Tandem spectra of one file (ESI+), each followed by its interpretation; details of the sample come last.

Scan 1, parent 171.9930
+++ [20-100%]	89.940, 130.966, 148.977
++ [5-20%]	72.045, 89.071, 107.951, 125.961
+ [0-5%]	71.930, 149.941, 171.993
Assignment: Likely inorganic or metal-containing ion. (p = 0.80). Retention 0.0 min.

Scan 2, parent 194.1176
+++ [20-100%]	58.066 [C3H8N+ (C8H8O2 lost)], 135.044 [C8H7O2+ (C3H9N lost)], 194.118 [C11H16NO2+ (precursor)]
+ [0-5%]	107.049 [C7H7O+ (C4H9NO lost)], 111.968, 136.048, 140.818, 170.915, 188.925
Assignment: [M]+ of C11H16NO2; best candidate, uncertain: (4-carboxyphenyl)methyl-trimethylazanium, C[N+](C)(C)Cc1ccc(C(=O)O)cc1. (p = 0.58). Retention 0.1 min.
Chance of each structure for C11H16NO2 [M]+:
  (4-carboxyphenyl)methyl-trimethylazanium, C[N+](C)(C)Cc1ccc(C(=O)O)cc1: 58%
  (3-carboxyphenyl)methyl-trimethylazanium, C[N+](C)(C)Cc1cccc(C(=O)O)c1: 6%
  none of these: 36%

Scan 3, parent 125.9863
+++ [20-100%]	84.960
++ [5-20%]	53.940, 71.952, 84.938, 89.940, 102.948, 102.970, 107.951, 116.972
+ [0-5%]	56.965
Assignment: Likely inorganic or metal-containing ion. (p = 0.80). Retention 0.1 min.

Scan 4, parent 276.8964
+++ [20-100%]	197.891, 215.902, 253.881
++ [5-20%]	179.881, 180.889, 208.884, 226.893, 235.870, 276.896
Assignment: Likely inorganic or metal-containing ion. (p = 0.80). Retention 0.1 min.

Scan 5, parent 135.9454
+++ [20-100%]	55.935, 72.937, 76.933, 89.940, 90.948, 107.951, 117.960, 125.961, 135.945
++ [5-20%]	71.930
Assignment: Likely inorganic or metal-containing ion. (p = 0.80). Retention 0.1 min.

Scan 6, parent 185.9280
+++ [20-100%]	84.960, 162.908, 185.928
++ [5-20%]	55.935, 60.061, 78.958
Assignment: Likely inorganic or metal-containing ion. (p = 0.65). Retention 0.1 min.

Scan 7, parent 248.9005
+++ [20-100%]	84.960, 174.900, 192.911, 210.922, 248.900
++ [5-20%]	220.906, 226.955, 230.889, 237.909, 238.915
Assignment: Likely inorganic or metal-containing ion. (p = 0.80). Retention 0.1 min.

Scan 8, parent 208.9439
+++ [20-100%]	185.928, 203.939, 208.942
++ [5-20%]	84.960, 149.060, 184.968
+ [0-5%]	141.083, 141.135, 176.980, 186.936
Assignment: Likely inorganic or metal-containing ion. (p = 0.80). Retention 0.1 min.

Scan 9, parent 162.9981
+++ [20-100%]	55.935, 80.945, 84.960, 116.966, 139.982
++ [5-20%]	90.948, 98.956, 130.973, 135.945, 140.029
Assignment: Likely inorganic or metal-containing ion. (p = 0.80). Retention 0.1 min.

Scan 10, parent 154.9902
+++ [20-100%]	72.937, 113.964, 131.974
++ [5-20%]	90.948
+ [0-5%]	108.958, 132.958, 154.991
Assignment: Likely inorganic or metal-containing ion. (p = 0.80). Retention 0.1 min.

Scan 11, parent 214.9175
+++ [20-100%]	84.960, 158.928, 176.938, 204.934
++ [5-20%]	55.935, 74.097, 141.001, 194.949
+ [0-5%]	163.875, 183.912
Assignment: Likely inorganic or metal-containing ion. (p = 0.80). Retention 0.1 min.

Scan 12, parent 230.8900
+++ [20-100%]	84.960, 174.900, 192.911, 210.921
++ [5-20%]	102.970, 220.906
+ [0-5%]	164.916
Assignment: Likely inorganic or metal-containing ion. (p = 0.80). Retention 0.1 min.

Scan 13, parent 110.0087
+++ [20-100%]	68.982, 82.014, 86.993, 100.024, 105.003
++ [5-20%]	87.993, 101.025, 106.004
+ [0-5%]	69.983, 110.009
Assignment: Likely magnesium adduct ion: MgC3H4NO2+. (p = 0.96). Retention 0.2 min.

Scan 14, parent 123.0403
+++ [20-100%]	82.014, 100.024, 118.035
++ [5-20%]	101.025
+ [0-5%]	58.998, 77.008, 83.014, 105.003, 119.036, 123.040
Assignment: Likely magnesium adduct ion: MgC4H7N2O+. (p = 0.89). Retention 0.2 min.

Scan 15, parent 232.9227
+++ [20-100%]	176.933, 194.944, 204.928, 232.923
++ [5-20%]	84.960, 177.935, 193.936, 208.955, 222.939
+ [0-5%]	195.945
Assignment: Likely inorganic or metal-containing ion. (p = 0.80). Retention 0.2 min.

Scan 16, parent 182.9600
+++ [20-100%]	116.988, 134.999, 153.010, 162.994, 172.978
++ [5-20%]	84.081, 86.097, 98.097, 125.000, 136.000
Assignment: Likely calcium adduct ion: CaC6H2NO2Na+. (p = 0.59). Retention 0.2 min.

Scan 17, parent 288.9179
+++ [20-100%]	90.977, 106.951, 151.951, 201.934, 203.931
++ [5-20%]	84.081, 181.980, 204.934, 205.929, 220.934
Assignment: Likely inorganic or metal-containing ion. (p = 0.80). Retention 0.2 min.

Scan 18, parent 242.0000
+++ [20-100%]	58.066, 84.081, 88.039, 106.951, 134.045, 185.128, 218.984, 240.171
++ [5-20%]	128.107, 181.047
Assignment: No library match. No confident formula. Retention 0.2 min.

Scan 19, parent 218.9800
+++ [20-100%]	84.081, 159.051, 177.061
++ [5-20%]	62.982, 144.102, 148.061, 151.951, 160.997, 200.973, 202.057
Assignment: Likely inorganic or metal-containing ion. A better scan would help confirm this. (p = 0.78). Retention 0.2 min.

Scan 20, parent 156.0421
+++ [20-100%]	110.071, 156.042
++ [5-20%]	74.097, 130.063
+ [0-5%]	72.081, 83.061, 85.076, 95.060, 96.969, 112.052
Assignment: Likely inorganic or metal-containing ion. A better scan would help confirm this. (p = 0.78). Retention 0.2 min.

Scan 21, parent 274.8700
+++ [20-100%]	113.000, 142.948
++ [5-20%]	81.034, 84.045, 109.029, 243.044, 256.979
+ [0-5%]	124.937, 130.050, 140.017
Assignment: Likely inorganic or metal-containing ion. A better scan would help confirm this. (p = 0.76). Retention 0.3 min.

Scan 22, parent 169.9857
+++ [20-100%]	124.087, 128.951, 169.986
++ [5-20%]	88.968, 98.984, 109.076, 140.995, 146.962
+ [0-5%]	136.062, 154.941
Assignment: Likely inorganic or metal-containing ion. (p = 0.80). Retention 0.3 min.

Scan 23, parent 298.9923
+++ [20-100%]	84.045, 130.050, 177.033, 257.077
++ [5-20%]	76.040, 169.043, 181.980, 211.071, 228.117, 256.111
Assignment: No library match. No confident formula. Small ions: 84.045 C4H6NO+, 76.040 C2H6NO2+. Retention 0.3 min.

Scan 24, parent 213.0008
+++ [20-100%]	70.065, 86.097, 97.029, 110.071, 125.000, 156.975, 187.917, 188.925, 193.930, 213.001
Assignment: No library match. No confident formula. Retention 0.3 min.

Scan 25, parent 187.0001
+++ [20-100%]	98.984 [H4O4P+ (C3H4O3 lost)], 140.995 [C2H6O5P+ (CH2O2 lost)]
++ [5-20%]	70.065, 88.021, 127.033, 140.071, 187.002 [C3H8O7P+ (precursor)]
+ [0-5%]	133.008, 154.941, 172.953
Assignment: [M+H]+ of C3H7O7P; best candidate, uncertain: 3-phosphoglyceric acid, O=C(O)C(O)COP(=O)(O)O. Class: Organooxygen compounds. (p = 0.60). Retention 0.3 min.
Chance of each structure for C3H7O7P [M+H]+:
  3-phosphoglyceric acid, O=C(O)C(O)COP(=O)(O)O: 60%
  2-phosphoglyceric acid, O=C(O)C(CO)OP(=O)(O)O: 11%
  none of these: 29%

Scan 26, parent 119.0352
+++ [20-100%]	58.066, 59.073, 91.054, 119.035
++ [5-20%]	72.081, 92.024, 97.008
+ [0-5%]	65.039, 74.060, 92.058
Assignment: The ion is C5H3N4+. This ion alone may not settle the call. Retention 0.3 min.

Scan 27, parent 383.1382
+++ [20-100%]	60.081 [C3H10N+], 104.107 [C5H14NO+], 111.055 [C5H7N2O+], 280.075 [C12H14N3O3S+ (C4H9NO2 lost)], 339.149 [C15H23N4O3S+ (CO2 lost)]
++ [5-20%]	114.066 [C4H8N3O+], 125.017 [C5H5N2S+], 127.033 [C5H7N2S+], 154.050 [C7H8NO3+], 184.073 [C9H12O4+•]
Assignment: Ion C16H23N4O5S+, likely [M+H]+ of C16H22N4O5S; structure open. Class: Lactams. (p = 0.72). Retention 0.4 min.

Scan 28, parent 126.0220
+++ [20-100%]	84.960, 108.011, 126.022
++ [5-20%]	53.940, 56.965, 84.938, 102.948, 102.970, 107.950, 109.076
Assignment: Best structure, with high confidence: Taurine, NCCS(=O)(=O)O (C2H7NO3S, [M+H]+). Retention 0.4 min.

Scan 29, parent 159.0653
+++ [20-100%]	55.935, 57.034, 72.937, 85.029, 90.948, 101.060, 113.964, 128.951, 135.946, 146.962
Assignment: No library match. No confident formula. Small ions: 101.060 C5H9O2+, 85.029 C4H5O2+, 57.034 C3H5O+. Retention 0.4 min.

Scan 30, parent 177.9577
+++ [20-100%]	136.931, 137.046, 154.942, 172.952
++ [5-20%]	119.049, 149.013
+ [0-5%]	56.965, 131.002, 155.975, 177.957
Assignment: Likely inorganic or metal-containing ion. (p = 0.80). Retention 0.4 min.

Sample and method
Sample origin: Mus musculus
Mass spectrometer: Q Exactive
Preparation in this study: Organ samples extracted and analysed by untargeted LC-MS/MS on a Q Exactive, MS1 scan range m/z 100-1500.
Material: heart
Sex: female
Data set: ABX 3D Mouse Plates 22-28
